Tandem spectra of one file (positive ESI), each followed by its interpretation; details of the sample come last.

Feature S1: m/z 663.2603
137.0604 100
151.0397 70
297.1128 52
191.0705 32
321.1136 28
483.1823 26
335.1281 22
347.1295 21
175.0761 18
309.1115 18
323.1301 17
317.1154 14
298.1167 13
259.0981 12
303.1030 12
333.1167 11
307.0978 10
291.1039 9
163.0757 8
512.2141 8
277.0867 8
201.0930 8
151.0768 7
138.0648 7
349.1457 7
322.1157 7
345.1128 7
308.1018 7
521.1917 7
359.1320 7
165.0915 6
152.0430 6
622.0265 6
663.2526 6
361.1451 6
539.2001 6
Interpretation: Ion formula probably C40H39O9+. RT 3.6 min.
Assigned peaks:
  137.0604 = C8H9O2+
  151.0397 = C8H7O3+
  151.0768 = C9H11O2+
  163.0757 = C10H11O2+
  165.0915 = C10H13O2+
  175.0761 = C11H11O2+
  191.0705 = C11H11O3+
  201.0930 = C13H13O2+
  259.0981 = C15H15O4+
  277.0867 = C18H13O3+
  291.1039 = C19H15O3+
  297.1128 = C18H17O4+
  303.1030 = C20H15O3+
  307.0978 = C19H15O4+
  321.1136 = C20H17O4+
  323.1301 = C20H19O4+
  335.1281 = C21H19O4+
  345.1128 = C22H17O4+
  347.1295 = C22H19O4+
  349.1457 = C22H21O4+
  361.1451 = C23H21O4+
  483.1823 = C30H27O6+ (C10H12O3 lost)

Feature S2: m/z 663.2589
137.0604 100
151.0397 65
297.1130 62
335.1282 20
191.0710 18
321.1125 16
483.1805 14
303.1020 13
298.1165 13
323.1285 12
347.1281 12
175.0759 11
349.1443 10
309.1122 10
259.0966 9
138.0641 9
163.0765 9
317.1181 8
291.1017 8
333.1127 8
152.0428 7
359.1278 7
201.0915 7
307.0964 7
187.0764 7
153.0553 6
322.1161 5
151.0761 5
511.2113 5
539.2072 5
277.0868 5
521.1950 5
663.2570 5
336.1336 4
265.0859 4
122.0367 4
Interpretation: Ion formula probably C40H39O9+. RT 3.6 min.
Assigned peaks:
  137.0604 = C8H9O2+
  151.0397 = C8H7O3+
  151.0761 = C9H11O2+
  153.0553 = C8H9O3+
  163.0765 = C10H11O2+
  175.0759 = C11H11O2+
  187.0764 = C12H11O2+
  191.0710 = C11H11O3+
  201.0915 = C13H13O2+
  259.0966 = C15H15O4+
  277.0868 = C18H13O3+
  297.1130 = C18H17O4+
  303.1020 = C20H15O3+
  309.1122 = C19H17O4+
  317.1181 = C21H17O3+
  321.1125 = C20H17O4+
  323.1285 = C20H19O4+
  333.1127 = C21H17O4+
  335.1282 = C21H19O4+
  347.1281 = C22H19O4+
  349.1443 = C22H21O4+
  483.1805 = C30H27O6+ (C10H12O3 lost)
  539.2072 = C33H31O7+ (C7H8O2 lost)
  663.2570 = C40H39O9+ precursor

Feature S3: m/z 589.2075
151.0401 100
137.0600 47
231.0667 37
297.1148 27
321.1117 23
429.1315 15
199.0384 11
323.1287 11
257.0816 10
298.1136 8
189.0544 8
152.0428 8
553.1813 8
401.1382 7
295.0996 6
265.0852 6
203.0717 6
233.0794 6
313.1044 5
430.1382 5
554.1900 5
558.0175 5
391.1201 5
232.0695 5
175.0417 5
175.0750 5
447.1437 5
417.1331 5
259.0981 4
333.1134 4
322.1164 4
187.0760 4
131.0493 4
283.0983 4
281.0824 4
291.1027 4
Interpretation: No annotation. RT 3.2 min.

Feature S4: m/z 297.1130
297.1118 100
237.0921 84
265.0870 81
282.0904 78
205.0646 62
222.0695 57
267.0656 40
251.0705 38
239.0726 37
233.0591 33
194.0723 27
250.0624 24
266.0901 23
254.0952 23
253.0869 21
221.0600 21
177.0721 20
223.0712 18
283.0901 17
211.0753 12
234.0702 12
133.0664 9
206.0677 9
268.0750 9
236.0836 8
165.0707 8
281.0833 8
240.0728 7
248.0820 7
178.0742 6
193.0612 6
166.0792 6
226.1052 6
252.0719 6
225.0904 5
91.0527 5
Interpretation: Mass differences fit CH4O to 265.0870, C2H6O to 251.0705, C2H4O2 to 237.0921. Formula candidates: C18H17O4+ 0.94. Assuming C18H17O4+: peaks explained: 281.0833 C17H13O4+, 267.0656 C16H11O4+, 265.0870 C17H13O3+, 253.0869 C16H13O3+, 251.0705 C16H11O3+, 237.0921 C16H13O2+, 221.0600 C15H9O2+, 165.0707 C13H9+, 133.0664 C9H9O+. RT 3.7 min.

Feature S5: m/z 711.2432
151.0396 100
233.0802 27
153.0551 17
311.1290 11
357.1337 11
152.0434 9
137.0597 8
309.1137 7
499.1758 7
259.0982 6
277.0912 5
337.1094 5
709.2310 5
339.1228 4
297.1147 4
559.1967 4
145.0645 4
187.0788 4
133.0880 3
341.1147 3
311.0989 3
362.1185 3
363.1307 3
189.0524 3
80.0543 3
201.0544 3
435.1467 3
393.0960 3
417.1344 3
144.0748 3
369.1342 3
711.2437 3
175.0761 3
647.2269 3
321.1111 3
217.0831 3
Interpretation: Ion formula probably C40H39O12+. RT 3.3 min.
Assigned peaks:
  137.0597 = C8H9O2+
  151.0396 = C8H7O3+
  153.0551 = C8H9O3+
  259.0982 = C15H15O4+
  309.1137 = C19H17O4+
  311.1290 = C19H19O4+
  337.1094 = C20H17O5+
  357.1337 = C20H21O6+
  499.1758 = C30H27O7+
  711.2437 = C40H39O12+ precursor

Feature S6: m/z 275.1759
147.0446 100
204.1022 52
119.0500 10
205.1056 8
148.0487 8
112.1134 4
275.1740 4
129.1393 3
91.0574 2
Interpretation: [M+H]+ of C16H22N2O2, probably O=C(C=Cc1ccc(O)cc1)NCCCN1CCCC1. Likely class: Cinnamic acids and derivatives. RT 2.3 min.
Assigned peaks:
  119.0500 = C8H7O+ from *C=Cc1ccc(O)cc1
  147.0446 = C9H7O2+ coumaroyl acylium
  204.1022 = C12H14NO2+ from *CCCNC(=O)C=Cc1ccc(O)cc1
  275.1740 = C16H23N2O2+ precursor
Structure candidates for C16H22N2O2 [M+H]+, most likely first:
  O=C(C=Cc1ccc(O)cc1)NCCCN1CCCC1: 0.74
  none of these: 0.26

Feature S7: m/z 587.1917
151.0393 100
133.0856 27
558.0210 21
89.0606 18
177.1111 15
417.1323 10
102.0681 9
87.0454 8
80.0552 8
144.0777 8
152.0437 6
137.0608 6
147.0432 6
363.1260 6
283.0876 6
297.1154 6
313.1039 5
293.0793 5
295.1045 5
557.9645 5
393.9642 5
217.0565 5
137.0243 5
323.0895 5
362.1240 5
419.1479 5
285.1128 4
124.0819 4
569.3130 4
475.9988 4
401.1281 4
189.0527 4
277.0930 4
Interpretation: By mass alone: 137.0608 C8H9O2+, 89.0606 C4H9O2+. Possible markers: 89.0606 (polyethylene glycol unit). RT 3.3 min.

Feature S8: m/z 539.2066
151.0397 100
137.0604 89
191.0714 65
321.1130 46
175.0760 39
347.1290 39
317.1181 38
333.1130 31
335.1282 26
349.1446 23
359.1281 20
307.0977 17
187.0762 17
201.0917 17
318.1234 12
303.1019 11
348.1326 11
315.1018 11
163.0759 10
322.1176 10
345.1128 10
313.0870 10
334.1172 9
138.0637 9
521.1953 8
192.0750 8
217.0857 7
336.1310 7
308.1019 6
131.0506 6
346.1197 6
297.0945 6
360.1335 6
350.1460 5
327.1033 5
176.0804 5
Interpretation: Formula candidates: C25H35N2O9S+ 0.22. RT 3.6 min.

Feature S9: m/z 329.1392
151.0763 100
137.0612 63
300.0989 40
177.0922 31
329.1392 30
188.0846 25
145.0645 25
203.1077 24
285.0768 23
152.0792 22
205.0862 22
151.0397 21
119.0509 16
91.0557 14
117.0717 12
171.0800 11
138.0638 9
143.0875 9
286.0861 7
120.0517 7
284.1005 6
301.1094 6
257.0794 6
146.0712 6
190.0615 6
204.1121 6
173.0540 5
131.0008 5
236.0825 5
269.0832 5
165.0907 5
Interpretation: Composition C19H21O5+; not identified further. This scan alone may not settle the call. RT 3.2 min.
Assigned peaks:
  137.0612 = C8H9O2+ (C11H12O3 lost)
  151.0397 = C8H7O3+ (C11H14O2 lost)
  151.0763 = C9H11O2+ (C10H10O3 lost)
  177.0922 = C11H13O2+ (C8H8O3 lost)
  188.0846 = C12H12O2+•
  203.1077 = C13H15O2+ (C6H6O3 lost)
  205.0862 = C12H13O3+ (C7H8O2 lost)
  269.0832 = C16H13O4+ (C3H8O lost)
  285.0768 = C16H13O5+ (C3H8 lost)
  301.1094 = C17H17O5+ (C2H4 lost)
  329.1392 = C19H21O5+ precursor

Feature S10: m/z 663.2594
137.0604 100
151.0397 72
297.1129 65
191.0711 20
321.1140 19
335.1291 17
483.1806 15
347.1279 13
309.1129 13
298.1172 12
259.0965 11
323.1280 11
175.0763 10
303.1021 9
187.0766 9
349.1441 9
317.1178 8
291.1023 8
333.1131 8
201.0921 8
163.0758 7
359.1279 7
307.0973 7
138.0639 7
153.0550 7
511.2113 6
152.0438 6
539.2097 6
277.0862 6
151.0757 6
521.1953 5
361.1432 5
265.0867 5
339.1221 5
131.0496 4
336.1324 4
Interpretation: Ion formula probably C40H39O9+. RT 3.6 min.
Assigned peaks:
  131.0496 = C9H7O+
  137.0604 = C8H9O2+
  151.0397 = C8H7O3+
  151.0757 = C9H11O2+
  153.0550 = C8H9O3+
  163.0758 = C10H11O2+
  175.0763 = C11H11O2+
  187.0766 = C12H11O2+
  191.0711 = C11H11O3+
  201.0921 = C13H13O2+
  265.0867 = C17H13O3+
  277.0862 = C18H13O3+
  291.1023 = C19H15O3+
  297.1129 = C18H17O4+
  303.1021 = C20H15O3+
  307.0973 = C19H15O4+
  309.1129 = C19H17O4+
  317.1178 = C21H17O3+
  321.1140 = C20H17O4+
  323.1280 = C20H19O4+
  333.1131 = C21H17O4+
  335.1291 = C21H19O4+
  349.1441 = C22H21O4+
  359.1279 = C23H19O4+
  483.1806 = C30H27O6+ (C10H12O3 lost)
  539.2097 = C33H31O7+ (C7H8O2 lost)

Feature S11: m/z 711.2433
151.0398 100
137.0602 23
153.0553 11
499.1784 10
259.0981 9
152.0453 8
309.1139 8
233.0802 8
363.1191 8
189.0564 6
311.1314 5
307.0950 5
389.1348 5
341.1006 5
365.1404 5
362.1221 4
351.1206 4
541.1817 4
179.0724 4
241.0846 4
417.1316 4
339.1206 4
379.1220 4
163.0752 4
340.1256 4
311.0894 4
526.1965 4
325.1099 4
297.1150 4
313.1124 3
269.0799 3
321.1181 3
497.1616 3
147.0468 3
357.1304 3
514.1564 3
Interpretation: Ion formula probably C40H39O12+. RT 3.3 min.
Assigned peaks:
  137.0602 = C8H9O2+
  151.0398 = C8H7O3+
  153.0553 = C8H9O3+
  189.0564 = C11H9O3+
  259.0981 = C15H15O4+
  309.1139 = C19H17O4+
  363.1191 = C29H15+
  365.1404 = C22H21O5+
  389.1348 = C31H17+
  499.1784 = C30H27O7+

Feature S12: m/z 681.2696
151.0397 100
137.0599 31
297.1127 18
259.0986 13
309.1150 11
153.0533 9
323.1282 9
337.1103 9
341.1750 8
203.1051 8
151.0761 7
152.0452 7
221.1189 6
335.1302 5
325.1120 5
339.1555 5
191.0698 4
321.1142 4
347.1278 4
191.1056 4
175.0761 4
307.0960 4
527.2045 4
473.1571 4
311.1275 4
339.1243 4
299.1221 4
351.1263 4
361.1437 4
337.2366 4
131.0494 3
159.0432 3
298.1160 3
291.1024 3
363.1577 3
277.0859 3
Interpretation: Tentatively Ramonanin B, (rel)-, C=C1C(c2ccc(O)c(OC)c2)OC(c2ccc(O)c(OC)c2)C12CCC1=C(C2)C(c2ccc(O)c(OC)c2)OC1c1ccc(O)c(OC)c1 (C40H40O10, [M+H]+). RT 3.7 min.
Assigned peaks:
  137.0599 = C8H9O2+
  151.0397 = C8H7O3+
  151.0761 = C9H11O2+
  221.1189 = C13H17O3+
  259.0986 = C15H15O4+
  297.1127 = C18H17O4+
  309.1150 = C19H17O4+
  321.1142 = C20H17O4+
  323.1282 = C20H19O4+
  335.1302 = C21H19O4+
  341.1750 = C21H25O4+
Structure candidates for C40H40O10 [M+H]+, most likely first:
  Ramonanin B, (rel)-, C=C1C(c2ccc(O)c(OC)c2)OC(c2ccc(O)c(OC)c2)C12CCC1=C(C2)C(c2ccc(O)c(OC)c2)OC1c1ccc(O)c(OC)c1: 0.64
  none of these: 0.36

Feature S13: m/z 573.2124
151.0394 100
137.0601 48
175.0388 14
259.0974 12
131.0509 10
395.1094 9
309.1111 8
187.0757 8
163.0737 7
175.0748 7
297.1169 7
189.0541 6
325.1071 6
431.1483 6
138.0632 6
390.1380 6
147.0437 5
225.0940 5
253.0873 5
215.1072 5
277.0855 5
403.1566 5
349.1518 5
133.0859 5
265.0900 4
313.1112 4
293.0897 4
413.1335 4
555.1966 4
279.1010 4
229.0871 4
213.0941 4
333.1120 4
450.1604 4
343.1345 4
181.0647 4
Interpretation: Ion formula probably C33H33O9+. This scan alone may not settle the call. RT 3.3 min.
Assigned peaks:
  137.0601 = C8H9O2+
  151.0394 = C8H7O3+
  187.0757 = C12H11O2+
  215.1072 = C14H15O2+
  229.0871 = C14H13O3+
  253.0873 = C16H13O3+
  259.0974 = C15H15O4+
  403.1566 = C25H23O5+ (C8H10O4 lost)

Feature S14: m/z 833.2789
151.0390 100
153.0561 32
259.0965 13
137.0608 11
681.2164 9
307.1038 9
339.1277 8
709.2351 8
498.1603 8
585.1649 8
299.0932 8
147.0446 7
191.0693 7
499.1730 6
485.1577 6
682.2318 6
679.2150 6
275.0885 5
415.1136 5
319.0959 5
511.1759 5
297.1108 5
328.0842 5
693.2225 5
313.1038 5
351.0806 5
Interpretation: By mass alone: 153.0561 C8H9O3+, 137.0608 C8H9O2+. RT 3.3 min.

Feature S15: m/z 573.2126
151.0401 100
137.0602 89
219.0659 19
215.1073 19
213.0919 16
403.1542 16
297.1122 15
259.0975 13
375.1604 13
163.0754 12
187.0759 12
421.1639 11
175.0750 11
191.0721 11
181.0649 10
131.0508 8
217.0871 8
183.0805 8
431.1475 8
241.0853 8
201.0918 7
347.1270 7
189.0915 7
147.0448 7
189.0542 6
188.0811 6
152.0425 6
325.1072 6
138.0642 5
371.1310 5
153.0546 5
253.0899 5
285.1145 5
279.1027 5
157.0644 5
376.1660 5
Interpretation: Ion formula probably C33H33O9+. RT 3.5 min.
Assigned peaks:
  137.0602 = C8H9O2+
  147.0448 = C9H7O2+
  151.0401 = C8H7O3+
  153.0546 = C8H9O3+
  163.0754 = C10H11O2+
  181.0649 = C13H9O+
  183.0805 = C13H11O+
  187.0759 = C12H11O2+
  189.0915 = C12H13O2+
  191.0721 = C11H11O3+
  201.0918 = C13H13O2+
  213.0919 = C14H13O2+
  215.1073 = C14H15O2+
  217.0871 = C13H13O3+
  219.0659 = C12H11O4+
  259.0975 = C15H15O4+
  279.1027 = C18H15O3+
  285.1145 = C17H17O4+
  297.1122 = C18H17O4+
  325.1072 = C19H17O5+
  371.1310 = C24H19O4+
  375.1604 = C24H23O4+ (C9H10O5 lost)
  403.1542 = C25H23O5+ (C8H10O4 lost)

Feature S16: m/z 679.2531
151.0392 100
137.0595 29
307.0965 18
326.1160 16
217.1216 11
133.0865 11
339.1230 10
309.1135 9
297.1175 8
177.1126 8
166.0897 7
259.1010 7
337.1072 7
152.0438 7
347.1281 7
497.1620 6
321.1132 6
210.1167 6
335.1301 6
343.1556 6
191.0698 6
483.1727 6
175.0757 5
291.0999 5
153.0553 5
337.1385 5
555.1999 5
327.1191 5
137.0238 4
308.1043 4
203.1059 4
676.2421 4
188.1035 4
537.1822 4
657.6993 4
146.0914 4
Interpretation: By mass alone: 153.0553 C8H9O3+, 133.0865 C6H13O3+. Formula candidates: C27H43N4O14S+ 0.08. RT 3.3 min.
